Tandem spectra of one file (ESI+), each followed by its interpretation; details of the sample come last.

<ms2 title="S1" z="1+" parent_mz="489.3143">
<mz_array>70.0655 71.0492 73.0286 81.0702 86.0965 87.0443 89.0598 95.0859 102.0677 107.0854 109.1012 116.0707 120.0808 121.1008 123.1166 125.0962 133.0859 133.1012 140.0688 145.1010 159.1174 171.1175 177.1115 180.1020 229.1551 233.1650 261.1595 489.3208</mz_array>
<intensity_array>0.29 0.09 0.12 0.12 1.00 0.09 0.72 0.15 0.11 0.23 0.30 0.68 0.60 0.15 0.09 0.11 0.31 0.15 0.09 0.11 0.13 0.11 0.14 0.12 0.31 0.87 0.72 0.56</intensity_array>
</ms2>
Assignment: By mass alone: 171.1175 C13H15+, 159.1174 C12H15+, 145.1010 C11H13+, 133.1012 C10H13+, 123.1166 C9H15+, 121.1008 C9H13+, 120.0808 C8H10N+, 116.0707 C5H10NO2+, 109.1012 C8H13+, 107.0854 C8H11+, 95.0859 C7H11+, 89.0598 C4H9O2+, 87.0443 C4H7O2+, 86.0965 C5H12N+, 81.0702 C6H9+, 73.0286 C3H5O2+, 70.0655 C4H8N+. Often a marker: 120.0808 (phenylalanine immonium), 89.0598 (polyethylene glycol unit), 86.0965 (leucine or isoleucine immonium); isomers are possible. Formula: undetermined. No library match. RT 3.3 min.

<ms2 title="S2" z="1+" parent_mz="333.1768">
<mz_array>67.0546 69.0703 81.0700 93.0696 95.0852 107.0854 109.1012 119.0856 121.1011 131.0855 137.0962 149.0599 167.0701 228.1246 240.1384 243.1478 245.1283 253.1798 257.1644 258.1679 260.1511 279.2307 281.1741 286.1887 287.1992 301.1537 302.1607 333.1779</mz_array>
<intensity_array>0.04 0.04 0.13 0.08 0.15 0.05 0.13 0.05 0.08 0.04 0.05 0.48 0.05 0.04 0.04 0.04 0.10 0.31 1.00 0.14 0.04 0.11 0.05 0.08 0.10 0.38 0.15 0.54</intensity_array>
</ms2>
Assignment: By mass alone: 121.1011 C9H13+, 109.1012 C8H13+, 95.0852 C7H11+, 93.0696 C7H9+, 81.0700 C6H9+. Formula: undetermined. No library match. RT 3.3 min.

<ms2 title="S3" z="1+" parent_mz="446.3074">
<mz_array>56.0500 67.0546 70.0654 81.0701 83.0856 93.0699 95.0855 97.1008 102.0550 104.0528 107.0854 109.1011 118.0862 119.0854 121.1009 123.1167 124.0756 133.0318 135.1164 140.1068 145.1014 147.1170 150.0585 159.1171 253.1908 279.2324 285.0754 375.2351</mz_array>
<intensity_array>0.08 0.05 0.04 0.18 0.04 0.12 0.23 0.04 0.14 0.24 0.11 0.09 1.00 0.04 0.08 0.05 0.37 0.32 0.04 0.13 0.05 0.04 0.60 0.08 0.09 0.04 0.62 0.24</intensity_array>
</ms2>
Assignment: By mass alone: 159.1171 C12H15+, 121.1009 C9H13+, 118.0862 C5H12NO2+, 109.1011 C8H13+, 107.0854 C8H11+, 102.0550 C4H8NO2+, 95.0855 C7H11+, 93.0699 C7H9+, 81.0701 C6H9+, 67.0546 C5H7+, 56.0500 C3H6N+. Formula: undetermined. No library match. RT 3.4 min.

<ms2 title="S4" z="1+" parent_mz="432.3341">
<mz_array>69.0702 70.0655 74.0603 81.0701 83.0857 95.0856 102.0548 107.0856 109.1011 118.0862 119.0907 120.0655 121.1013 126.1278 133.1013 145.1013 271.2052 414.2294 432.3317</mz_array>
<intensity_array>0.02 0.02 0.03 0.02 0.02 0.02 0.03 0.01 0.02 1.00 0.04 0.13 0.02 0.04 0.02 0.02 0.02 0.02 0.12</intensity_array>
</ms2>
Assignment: By mass alone: 120.0655 C4H10NO3+, 118.0862 C5H12NO2+. Formula candidates: C23H46NO6+ (score 0.17, explains 88%). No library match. RT 3.4 min.

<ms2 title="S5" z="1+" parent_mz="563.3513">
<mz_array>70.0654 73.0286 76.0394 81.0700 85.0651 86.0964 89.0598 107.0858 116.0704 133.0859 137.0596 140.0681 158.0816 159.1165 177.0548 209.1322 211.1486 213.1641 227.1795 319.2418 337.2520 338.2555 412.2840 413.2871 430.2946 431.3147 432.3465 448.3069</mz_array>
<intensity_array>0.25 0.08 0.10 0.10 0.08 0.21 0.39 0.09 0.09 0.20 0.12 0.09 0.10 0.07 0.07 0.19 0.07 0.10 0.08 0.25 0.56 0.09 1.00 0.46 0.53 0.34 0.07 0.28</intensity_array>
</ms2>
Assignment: By mass alone: 159.1165 C12H15+, 158.0816 C7H12NO3+, 116.0704 C5H10NO2+, 107.0858 C8H11+, 89.0598 C4H9O2+, 86.0964 C5H12N+, 85.0651 C5H9O+, 81.0700 C6H9+, 76.0394 C2H6NO2+, 73.0286 C3H5O2+, 70.0654 C4H8N+. Often a marker: 89.0598 (polyethylene glycol unit), 86.0964 (leucine or isoleucine immonium), 70.0654 (proline immonium); isomers are possible. Formula: undetermined. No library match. RT 3.4 min.

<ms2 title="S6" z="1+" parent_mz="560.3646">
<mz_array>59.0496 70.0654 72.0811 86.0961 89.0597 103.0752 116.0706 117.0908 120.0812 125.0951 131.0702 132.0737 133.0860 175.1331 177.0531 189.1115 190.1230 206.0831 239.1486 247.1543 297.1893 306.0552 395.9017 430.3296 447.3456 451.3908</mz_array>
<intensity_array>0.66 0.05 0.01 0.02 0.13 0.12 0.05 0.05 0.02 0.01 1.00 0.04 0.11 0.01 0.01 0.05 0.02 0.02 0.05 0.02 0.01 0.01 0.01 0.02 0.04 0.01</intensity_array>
<ann>"C3H7O+" "" "" "" "C4H9O2+" "C5H11O2+" "" "C6H13O2+" "" "" "C6H11O3+" "" "C6H13O3+" "" "" "C9H17O4+" "" "" "C10H23O6+" "" "" "" "" "" "" ""</ann>
</ms2>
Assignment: Ion C25H54NO12+, likely [M+NH4]+ of C25H50O12; structure open. Class: Carboxylic acids and derivatives. This scan alone may not settle the call. RT 3.3 min.
Candidates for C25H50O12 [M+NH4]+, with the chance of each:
- COCCOCCOCCOCCOCCOCCOCCOCCOCCOCC(=O)OC(C)(C)C: 0.40
- something else: 0.60

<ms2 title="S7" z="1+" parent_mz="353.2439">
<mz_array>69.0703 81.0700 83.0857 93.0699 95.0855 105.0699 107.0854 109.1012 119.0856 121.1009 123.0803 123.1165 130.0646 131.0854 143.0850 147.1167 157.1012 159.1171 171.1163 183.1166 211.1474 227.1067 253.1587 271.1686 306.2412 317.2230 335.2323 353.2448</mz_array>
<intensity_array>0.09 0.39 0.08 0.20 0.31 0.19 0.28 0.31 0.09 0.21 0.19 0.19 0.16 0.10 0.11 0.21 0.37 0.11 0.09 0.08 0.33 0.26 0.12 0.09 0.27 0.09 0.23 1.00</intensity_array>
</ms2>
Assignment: Mass differences fit H2O to 335.2323, 2 H2O to 317.2230. Formula candidates: C19H33N2O4+ (score 0.89, explains 95%). Top candidate: [M+H]+ of C19H32N2O4. Assuming C19H33N2O4+: peaks explained: 335.2323 C19H31N2O3+, 317.2230 C19H29N2O2+, 271.1686 C18H23O2+, 253.1587 C18H21O+, 211.1474 C16H19+, 183.1166 C14H15+, 171.1163 C13H15+, 159.1171 C12H15+, 157.1012 C12H13+, 147.1167 C11H15+, 143.0850 C11H11+, 131.0854 C10H11+, 130.0646 C9H8N+, 123.1165 C9H15+, 123.0803 C8H11O+, 121.1009 C9H13+, 119.0856 C9H11+, 109.1012 C8H13+, 107.0854 C8H11+, 105.0699 C8H9+, 95.0855 C7H11+, 93.0699 C7H9+, 83.0857 C6H11+, 81.0700 C6H9+, 69.0703 C5H9+. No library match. RT 3.4 min.

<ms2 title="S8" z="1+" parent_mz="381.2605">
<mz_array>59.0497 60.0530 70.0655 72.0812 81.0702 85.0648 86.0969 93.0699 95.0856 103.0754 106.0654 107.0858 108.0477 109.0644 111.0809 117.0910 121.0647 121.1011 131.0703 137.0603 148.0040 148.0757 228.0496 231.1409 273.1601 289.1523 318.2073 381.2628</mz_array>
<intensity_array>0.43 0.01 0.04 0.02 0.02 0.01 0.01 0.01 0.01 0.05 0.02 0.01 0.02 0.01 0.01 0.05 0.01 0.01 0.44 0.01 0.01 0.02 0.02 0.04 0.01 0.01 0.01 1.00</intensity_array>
<ann>"C3H7O+" "" "" "" "" "" "" "" "" "C5H11O2+" "" "" "" "" "" "C6H13O2+" "" "" "C6H11O3+" "" "" "" "" "" "" "" "" "precursor"</ann>
</ms2>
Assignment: Ion formula probably C22H37O5+. This scan alone may not settle the call. RT 3.4 min.

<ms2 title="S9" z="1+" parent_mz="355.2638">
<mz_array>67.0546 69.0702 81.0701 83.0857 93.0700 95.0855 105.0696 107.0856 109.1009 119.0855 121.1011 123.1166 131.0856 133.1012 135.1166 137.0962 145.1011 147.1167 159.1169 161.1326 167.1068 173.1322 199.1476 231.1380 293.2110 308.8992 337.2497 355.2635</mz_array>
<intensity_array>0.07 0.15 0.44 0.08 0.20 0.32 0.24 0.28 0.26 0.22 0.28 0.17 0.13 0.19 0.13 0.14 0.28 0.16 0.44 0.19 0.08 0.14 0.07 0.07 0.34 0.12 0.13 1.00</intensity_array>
<ann>"C5H7+" "C5H9+" "C6H9+" "C6H11+" "C7H9+" "C7H11+" "C8H9+" "C8H11+" "C8H13+" "C9H11+" "C9H13+" "C9H15+" "C10H11+" "C10H13+" "C10H15+" "C9H13O+" "C11H13+" "C11H15+" "C12H15+" "C12H17+" "C10H15O2+" "C13H17+" "C15H19+" "C15H19O2+" "" "" "" "precursor"</ann>
</ms2>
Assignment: The ion is C24H35O2+. This scan alone may not settle the call. RT 3.4 min.
Candidates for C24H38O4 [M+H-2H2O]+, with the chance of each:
- CC(CCC(=O)O)C1CCC2C3CC(=O)C4CC(O)CCC4(C)C3CCC12C: 0.07
- 3a,7k-chenodeoxy-cholic-acid, CC(CCC(=O)O)C1CCC2C3C(=O)CC4CC(O)CCC4(C)C3CCC12C: 0.03
- something else: 0.90

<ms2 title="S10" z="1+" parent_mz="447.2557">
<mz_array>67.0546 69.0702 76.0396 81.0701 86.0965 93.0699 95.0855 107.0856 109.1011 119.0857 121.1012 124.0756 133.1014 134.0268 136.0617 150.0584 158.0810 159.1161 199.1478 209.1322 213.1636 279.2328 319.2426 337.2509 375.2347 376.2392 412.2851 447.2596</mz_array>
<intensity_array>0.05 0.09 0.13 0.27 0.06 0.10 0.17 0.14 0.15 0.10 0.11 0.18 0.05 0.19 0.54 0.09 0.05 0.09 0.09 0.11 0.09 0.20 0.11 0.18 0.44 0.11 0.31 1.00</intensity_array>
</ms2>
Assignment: By mass alone: 159.1161 C12H15+, 133.1014 C10H13+, 121.1012 C9H13+, 119.0857 C9H11+, 109.1011 C8H13+, 107.0856 C8H11+, 95.0855 C7H11+, 93.0699 C7H9+, 86.0965 C5H12N+, 81.0701 C6H9+, 76.0396 C2H6NO2+, 69.0702 C5H9+, 67.0546 C5H7+. Formula: undetermined. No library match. RT 3.4 min.

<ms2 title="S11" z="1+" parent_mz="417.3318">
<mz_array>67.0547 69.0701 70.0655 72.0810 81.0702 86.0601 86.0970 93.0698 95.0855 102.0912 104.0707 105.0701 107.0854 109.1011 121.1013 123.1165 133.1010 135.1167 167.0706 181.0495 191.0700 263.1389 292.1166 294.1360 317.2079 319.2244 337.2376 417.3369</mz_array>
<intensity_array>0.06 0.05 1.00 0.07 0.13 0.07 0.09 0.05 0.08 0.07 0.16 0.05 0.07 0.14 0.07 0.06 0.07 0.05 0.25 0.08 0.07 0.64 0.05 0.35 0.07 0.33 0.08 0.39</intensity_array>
<ann>"C5H7+" "C5H9+" "C4H8N+" "C4H10N+" "C6H9+" "C4H8NO+" "C5H12N+" "C7H9+" "C7H11+" "C5H12NO+" "C4H10NO2+" "C8H9+" "C8H11+" "C8H13+" "C9H13+" "C9H15+" "C10H13+" "C10H15+" "C9H11O3+" "C9H9O4+" "C11H11O3+" "" "" "" "C15H29N2O5+" "C15H31N2O5+" "" "precursor"</ann>
</ms2>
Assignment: Ion C22H45N2O5+, likely [M+H]+ of C22H44N2O5; structure open. This scan alone may not settle the call. RT 3.4 min.

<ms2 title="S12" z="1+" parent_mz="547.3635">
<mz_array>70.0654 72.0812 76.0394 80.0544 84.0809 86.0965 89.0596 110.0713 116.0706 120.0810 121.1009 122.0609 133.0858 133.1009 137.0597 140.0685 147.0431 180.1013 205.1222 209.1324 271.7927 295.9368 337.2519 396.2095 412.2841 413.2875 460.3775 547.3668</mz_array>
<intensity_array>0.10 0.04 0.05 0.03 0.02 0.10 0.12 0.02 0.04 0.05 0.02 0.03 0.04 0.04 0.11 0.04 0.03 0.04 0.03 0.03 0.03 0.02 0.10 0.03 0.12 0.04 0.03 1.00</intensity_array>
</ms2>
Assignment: By mass alone: 133.1009 C10H13+, 122.0609 C7H8NO+, 121.1009 C9H13+, 120.0810 C8H10N+, 116.0706 C5H10NO2+, 89.0596 C4H9O2+, 86.0965 C5H12N+, 84.0809 C5H10N+, 76.0394 C2H6NO2+, 72.0812 C4H10N+, 70.0654 C4H8N+. Often a marker: 120.0810 (phenylalanine immonium), 89.0596 (polyethylene glycol unit), 86.0965 (leucine or isoleucine immonium); isomers are possible. Formula: undetermined. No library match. RT 3.4 min.

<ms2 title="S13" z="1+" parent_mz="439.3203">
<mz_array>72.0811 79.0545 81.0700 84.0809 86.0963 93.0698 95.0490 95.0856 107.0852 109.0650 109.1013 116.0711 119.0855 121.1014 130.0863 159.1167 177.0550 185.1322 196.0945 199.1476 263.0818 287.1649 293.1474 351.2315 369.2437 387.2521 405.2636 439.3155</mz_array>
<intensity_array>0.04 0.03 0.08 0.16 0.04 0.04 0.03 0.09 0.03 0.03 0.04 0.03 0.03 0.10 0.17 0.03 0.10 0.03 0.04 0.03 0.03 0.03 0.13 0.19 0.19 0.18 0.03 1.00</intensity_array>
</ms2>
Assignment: By mass alone: 159.1167 C12H15+, 121.1014 C9H13+, 119.0855 C9H11+, 116.0711 C5H10NO2+, 109.1013 C8H13+, 107.0852 C8H11+, 95.0856 C7H11+, 93.0698 C7H9+, 86.0963 C5H12N+, 84.0809 C5H10N+, 81.0700 C6H9+, 79.0545 C6H7+, 72.0811 C4H10N+. Often a marker: 86.0963 (leucine or isoleucine immonium), 84.0809 (lysine or pipecolate immonium); isomers are possible. Formula: undetermined. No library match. RT 3.4 min.

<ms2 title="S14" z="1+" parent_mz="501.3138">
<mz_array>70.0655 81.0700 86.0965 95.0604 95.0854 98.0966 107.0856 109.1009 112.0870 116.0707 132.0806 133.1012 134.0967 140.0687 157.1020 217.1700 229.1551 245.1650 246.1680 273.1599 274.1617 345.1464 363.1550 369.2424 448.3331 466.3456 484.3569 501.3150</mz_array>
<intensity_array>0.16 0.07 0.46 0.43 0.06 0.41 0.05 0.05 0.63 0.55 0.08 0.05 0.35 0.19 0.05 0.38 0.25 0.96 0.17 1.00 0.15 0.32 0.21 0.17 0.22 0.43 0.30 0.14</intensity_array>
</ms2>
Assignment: By mass alone: 157.1020 C12H13+, 134.0967 C9H12N+, 133.1012 C10H13+, 132.0806 C9H10N+, 116.0707 C5H10NO2+, 109.1009 C8H13+, 107.0856 C8H11+, 98.0966 C6H12N+, 95.0854 C7H11+, 95.0604 C5H7N2+, 86.0965 C5H12N+, 81.0700 C6H9+, 70.0655 C4H8N+. Often a marker: 86.0965 (leucine or isoleucine immonium), 70.0655 (proline immonium); isomers are possible. Formula: undetermined. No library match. RT 3.4 min.

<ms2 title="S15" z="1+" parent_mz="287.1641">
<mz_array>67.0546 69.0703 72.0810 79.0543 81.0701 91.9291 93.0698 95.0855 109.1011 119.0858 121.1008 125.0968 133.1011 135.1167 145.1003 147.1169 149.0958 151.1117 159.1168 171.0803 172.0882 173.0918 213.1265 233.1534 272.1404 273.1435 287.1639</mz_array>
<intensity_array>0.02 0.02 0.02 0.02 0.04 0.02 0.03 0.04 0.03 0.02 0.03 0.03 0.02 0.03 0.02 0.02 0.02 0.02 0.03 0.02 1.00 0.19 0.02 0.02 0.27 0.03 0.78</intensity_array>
<ann>"" "" "" "" "" "" "" "" "" "" "" "" "" "" "" "" "" "" "" "" "C12H12O+•" "" "" "" "C17H20O3+•" "" "precursor"</ann>
</ms2>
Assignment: Ion formula probably C18H23O3+. RT 3.4 min.

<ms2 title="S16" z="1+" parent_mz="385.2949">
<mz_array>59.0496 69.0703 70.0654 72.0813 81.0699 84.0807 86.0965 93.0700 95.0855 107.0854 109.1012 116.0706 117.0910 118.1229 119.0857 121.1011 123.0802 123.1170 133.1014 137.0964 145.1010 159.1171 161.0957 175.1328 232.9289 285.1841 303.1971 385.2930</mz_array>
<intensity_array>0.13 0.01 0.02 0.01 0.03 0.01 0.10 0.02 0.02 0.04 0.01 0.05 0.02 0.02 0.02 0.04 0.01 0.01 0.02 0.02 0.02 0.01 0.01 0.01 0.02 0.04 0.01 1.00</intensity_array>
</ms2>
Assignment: By mass alone: 159.1171 C12H15+, 145.1010 C11H13+, 137.0964 C9H13O+, 133.1014 C10H13+, 123.1170 C9H15+, 121.1011 C9H13+, 119.0857 C9H11+, 118.1229 C6H16NO+, 116.0706 C5H10NO2+, 109.1012 C8H13+, 107.0854 C8H11+, 95.0855 C7H11+, 93.0700 C7H9+, 86.0965 C5H12N+, 84.0807 C5H10N+, 81.0699 C6H9+, 72.0813 C4H10N+, 70.0654 C4H8N+, 69.0703 C5H9+, 59.0496 C3H7O+. Often a marker: 86.0965 (leucine or isoleucine immonium), 70.0654 (proline immonium); isomers are possible. Formula: undetermined. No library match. RT 3.3 min.

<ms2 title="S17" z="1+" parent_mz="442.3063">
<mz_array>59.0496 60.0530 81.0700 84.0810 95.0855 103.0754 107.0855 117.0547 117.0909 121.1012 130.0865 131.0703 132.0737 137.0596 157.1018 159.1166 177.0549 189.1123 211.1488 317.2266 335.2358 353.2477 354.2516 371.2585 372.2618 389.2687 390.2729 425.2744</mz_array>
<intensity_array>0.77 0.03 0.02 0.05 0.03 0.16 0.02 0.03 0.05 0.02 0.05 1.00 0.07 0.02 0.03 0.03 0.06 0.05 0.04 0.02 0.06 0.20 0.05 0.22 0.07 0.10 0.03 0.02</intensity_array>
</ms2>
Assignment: By mass alone: 84.0810 C5H10N+, 59.0496 C3H7O+. Formula candidates: C26H40N3O3+ (score 0.27, explains 88%). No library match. RT 3.4 min.

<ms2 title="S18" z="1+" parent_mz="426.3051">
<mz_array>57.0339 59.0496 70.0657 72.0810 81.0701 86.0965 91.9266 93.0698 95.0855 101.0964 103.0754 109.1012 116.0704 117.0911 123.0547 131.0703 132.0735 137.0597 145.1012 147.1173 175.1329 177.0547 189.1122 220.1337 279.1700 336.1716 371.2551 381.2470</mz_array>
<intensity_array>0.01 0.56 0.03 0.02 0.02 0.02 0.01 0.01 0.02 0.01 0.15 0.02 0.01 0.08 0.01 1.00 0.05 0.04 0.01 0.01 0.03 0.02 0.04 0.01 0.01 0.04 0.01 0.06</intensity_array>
<ann>"" "C3H7O+" "" "" "" "" "" "" "" "" "C5H11O2+" "" "" "C6H13O2+" "" "C6H11O3+" "" "" "" "" "" "" "C9H17O4+" "" "" "" "" "C18H37O8+"</ann>
</ms2>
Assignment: Ion C20H44NO8+, likely [M+NH4]+ of C20H40O8; structure open. This scan alone may not settle the call. RT 3.3 min.

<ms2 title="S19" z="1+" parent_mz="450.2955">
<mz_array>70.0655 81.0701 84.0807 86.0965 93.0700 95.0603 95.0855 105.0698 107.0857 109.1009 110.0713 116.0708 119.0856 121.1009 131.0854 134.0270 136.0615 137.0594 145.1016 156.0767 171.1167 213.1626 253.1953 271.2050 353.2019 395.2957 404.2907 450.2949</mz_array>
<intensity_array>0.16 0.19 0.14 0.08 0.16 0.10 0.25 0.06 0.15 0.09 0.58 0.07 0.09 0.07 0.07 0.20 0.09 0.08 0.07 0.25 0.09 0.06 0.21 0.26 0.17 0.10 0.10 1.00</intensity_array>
<ann>"C4H8N+" "C6H9+" "C5H10N+" "C5H12N+" "C7H9+" "C5H7N2+" "C7H11+" "C8H9+" "C8H11+" "C8H13+" "C5H8N3+" "C5H10NO2+" "C9H11+" "C9H13+" "C10H11+" "" "" "C8H9O2+" "C11H13+" "C6H10N3O2+" "C13H15+" "C16H21+" "C19H25+" "C19H27O+" "" "" "C23H38N3O3+" "precursor"</ann>
</ms2>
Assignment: Ion C24H40N3O5+, likely [M+H]+ of C24H39N3O5; structure open. This scan alone may not settle the call. RT 3.3 min.

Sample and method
Organism: Mus musculus
MS platform: Q Exactive
Study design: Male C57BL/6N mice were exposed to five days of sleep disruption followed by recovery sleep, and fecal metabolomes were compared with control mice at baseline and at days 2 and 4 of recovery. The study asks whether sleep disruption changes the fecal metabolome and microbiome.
Method: C18 UHPLC, Q Exactive, positive mode
Material: feces
Strain: C57BL/6N
Dataset: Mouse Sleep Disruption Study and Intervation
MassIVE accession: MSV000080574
